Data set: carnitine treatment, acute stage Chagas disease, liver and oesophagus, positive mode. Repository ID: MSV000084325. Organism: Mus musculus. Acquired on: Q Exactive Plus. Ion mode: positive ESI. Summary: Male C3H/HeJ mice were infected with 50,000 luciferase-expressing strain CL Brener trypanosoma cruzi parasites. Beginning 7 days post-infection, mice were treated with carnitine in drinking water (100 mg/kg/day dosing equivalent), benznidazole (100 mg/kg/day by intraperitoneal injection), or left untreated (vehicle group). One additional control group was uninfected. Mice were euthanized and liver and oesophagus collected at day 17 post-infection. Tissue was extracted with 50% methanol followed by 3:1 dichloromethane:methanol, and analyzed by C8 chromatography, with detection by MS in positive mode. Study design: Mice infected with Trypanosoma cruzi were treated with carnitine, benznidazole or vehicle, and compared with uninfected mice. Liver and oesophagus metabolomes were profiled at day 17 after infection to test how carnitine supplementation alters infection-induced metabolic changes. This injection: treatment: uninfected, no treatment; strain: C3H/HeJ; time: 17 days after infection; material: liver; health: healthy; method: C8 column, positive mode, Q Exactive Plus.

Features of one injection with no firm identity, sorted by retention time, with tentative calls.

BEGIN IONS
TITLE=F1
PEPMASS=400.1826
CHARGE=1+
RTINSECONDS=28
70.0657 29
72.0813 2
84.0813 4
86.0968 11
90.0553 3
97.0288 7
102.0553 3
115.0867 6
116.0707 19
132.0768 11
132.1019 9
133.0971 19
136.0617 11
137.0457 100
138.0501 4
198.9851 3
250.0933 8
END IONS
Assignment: Fragments with one fitting formula: 133.0971 C5H13N2O2+, 116.0707 C5H10NO2+, 115.0867 C5H11N2O+, 97.0288 C5H5O2+, 86.0968 C5H12N+, 70.0657 C4H8N+. Commonly read as 70.0657 (proline immonium), though other structures fit. Tentative formulas, best first: C16H26N5O7+, score 0.17. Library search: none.

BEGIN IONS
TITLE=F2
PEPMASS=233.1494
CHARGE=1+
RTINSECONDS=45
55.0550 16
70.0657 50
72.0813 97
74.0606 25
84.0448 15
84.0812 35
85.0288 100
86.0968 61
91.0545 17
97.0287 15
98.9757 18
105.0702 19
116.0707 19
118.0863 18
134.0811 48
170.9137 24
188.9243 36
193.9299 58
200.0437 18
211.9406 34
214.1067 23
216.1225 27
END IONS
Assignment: C10H21N2O4+; most likely C10H17NO4 as [M+NH4]+. No structure assigned.
Peak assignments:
55.0550: C4H7+ (C6H14N2O4 lost)
70.0657: C4H8N+ (C6H13NO4 lost)
72.0813: C4H10N+ (C6H11NO4 lost)
74.0606: C3H8NO+ (C7H13NO3 lost)
84.0448: C4H6NO+ (C6H15NO3 lost)
84.0812: C5H10N+ (C5H11NO4 lost)
85.0288: C4H5O2+ (C6H16N2O2 lost)
86.0968: C5H12N+ (C5H9NO4 lost)
91.0545: C7H7+ (C3H14N2O4 lost)
97.0287: C5H5O2+ (C5H16N2O2 lost)
105.0702: C8H9+ (C2H12N2O4 lost)
116.0707: C5H10NO2+ (C5H11NO2 lost)
118.0863: C5H12NO2+ (C5H9NO2 lost)
134.0811: C5H12NO3+ (C5H9NO lost)
216.1225: C10H18NO4+ (NH3 lost)

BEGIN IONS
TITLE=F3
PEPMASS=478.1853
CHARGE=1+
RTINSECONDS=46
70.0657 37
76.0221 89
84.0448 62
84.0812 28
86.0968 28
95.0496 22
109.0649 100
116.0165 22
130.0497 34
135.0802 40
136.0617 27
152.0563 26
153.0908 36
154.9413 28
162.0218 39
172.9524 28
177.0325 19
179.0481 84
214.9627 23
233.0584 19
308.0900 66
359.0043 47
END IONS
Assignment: Fragments with one fitting formula: 130.0497 C5H8NO3+, 95.0496 C6H7O+, 86.0968 C5H12N+, 84.0812 C5H10N+, 84.0448 C4H6NO+, 70.0657 C4H8N+. Commonly read as 86.0968 (leucine or isoleucine immonium), 84.0812 (lysine or pipecolate immonium), 84.0448 (glutamate or glutamine fragment), though other structures fit. Formula: undetermined. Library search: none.

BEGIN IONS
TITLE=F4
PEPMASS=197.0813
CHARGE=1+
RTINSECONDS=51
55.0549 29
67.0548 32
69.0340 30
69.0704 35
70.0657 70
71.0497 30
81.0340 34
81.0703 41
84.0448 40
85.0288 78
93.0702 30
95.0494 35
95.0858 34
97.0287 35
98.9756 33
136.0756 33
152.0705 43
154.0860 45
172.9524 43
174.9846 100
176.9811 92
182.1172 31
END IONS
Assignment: Fragments with one fitting formula: 97.0287 C5H5O2+, 95.0858 C7H11+, 95.0494 C6H7O+, 93.0702 C7H9+, 85.0288 C4H5O2+, 81.0703 C6H9+, 81.0340 C5H5O+, 71.0497 C4H7O+, 69.0704 C5H9+, 69.0340 C4H5O+, 67.0548 C5H7+, 55.0549 C4H7+. Formula: undetermined. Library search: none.

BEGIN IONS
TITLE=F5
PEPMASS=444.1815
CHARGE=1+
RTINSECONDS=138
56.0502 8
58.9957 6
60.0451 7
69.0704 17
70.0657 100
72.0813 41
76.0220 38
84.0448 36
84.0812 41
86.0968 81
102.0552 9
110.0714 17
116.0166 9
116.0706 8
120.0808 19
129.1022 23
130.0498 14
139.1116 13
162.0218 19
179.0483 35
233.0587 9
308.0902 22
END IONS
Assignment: Best ion formula, uncertain: C19H30N3O7S+. A better scan would help confirm this.
Candidates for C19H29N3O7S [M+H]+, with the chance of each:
CCCCC=CC=CC(=O)NC(CCC(=O)NC(CS)C(=O)NCC(=O)O)C(=O)O (in silico): 12%
not listed: 88%
Peak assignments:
56.0502: C3H6N+
58.9957: C2H3S+
60.0451: C2H6NO+
69.0704: C5H9+
70.0657: C4H8N+
72.0813: C4H10N+
76.0220: C2H6NS+
84.0448: C4H6NO+
84.0812: C5H10N+
86.0968: C5H12N+
102.0552: C4H8NO2+
110.0714: C5H8N3+
116.0166: C4H6NOS+
116.0706: C5H10NO2+
120.0808: C8H10N+
129.1022: C6H13N2O+
130.0498: C5H8NO3+
139.1116: C9H15O+
162.0218: C5H8NO3S+
179.0483: C5H11N2O3S+

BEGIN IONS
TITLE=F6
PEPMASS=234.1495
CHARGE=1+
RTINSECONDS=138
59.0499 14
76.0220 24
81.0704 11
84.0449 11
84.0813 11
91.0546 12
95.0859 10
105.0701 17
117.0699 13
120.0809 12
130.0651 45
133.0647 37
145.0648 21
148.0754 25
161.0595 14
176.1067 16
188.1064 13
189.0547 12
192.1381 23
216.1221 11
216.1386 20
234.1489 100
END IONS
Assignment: Best ion formula, uncertain: C14H20NO2+.
Peak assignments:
59.0499: C3H7O+ (C11H13NO lost)
81.0704: C6H9+ (C8H11NO2 lost)
84.0449: C4H6NO+ (C10H14O lost)
84.0813: C5H10N+ (C9H10O2 lost)
91.0546: C7H7+ (C7H13NO2 lost)
95.0859: C7H11+ (C7H9NO2 lost)
105.0701: C8H9+ (C6H11NO2 lost)
117.0699: C9H9+ (C5H11NO2 lost)
120.0809: C8H10N+ (C6H10O2 lost)
130.0651: C9H8N+ (C5H12O2 lost)
133.0647: C9H9O+ (C5H11NO lost)
145.0648: C10H9O+ (C4H11NO lost)
148.0754: C9H10NO+ (C5H10O lost)
161.0595: C10H9O2+ (C4H11N lost)
176.1067: C11H14NO+ (C3H6O lost)
188.1064: C12H14NO+ (C2H6O lost)
192.1381: C12H18NO+ (C2H2O lost)
216.1386: C14H18NO+ (H2O lost)
234.1489: precursor

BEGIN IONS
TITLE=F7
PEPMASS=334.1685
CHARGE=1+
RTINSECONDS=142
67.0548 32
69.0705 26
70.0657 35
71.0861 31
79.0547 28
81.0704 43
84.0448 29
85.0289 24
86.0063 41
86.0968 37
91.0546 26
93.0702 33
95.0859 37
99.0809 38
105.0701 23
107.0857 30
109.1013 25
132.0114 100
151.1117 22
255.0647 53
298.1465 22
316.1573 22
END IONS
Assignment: Best ion formula, uncertain: C15H28NO5S+. A better scan would help confirm this.
Peak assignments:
67.0548: C5H7+
69.0705: C5H9+
70.0657: C4H8N+
71.0861: C5H11+
79.0547: C6H7+
81.0704: C6H9+
84.0448: C4H6NO+
85.0289: C4H5O2+
86.0063: C3H4NS+
86.0968: C5H12N+
91.0546: C7H7+
93.0702: C7H9+
95.0859: C7H11+
99.0809: C6H11O+
105.0701: C8H9+
107.0857: C8H11+
109.1013: C8H13+
132.0114: C4H6NO2S+
151.1117: C10H15O+ (C5H13NO4S lost)
298.1465: C15H24NO3S+ (2 H2O lost)
316.1573: C15H26NO4S+ (H2O lost)

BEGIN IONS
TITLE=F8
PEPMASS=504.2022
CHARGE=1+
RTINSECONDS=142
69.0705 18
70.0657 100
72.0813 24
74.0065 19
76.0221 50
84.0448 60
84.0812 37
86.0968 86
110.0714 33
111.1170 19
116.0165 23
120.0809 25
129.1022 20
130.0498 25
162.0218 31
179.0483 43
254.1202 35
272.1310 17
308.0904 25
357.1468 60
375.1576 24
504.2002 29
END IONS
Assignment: Fragments with one fitting formula: 130.0498 C5H8NO3+, 120.0809 C8H10N+, 111.1170 C8H15+, 110.0714 C5H8N3+, 86.0968 C5H12N+, 84.0812 C5H10N+, 84.0448 C4H6NO+, 72.0813 C4H10N+, 70.0657 C4H8N+, 69.0705 C5H9+. Commonly read as 120.0809 (phenylalanine immonium), 110.0714 (histidine immonium), 86.0968 (leucine or isoleucine immonium), though other structures fit. Formula: undetermined. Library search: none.
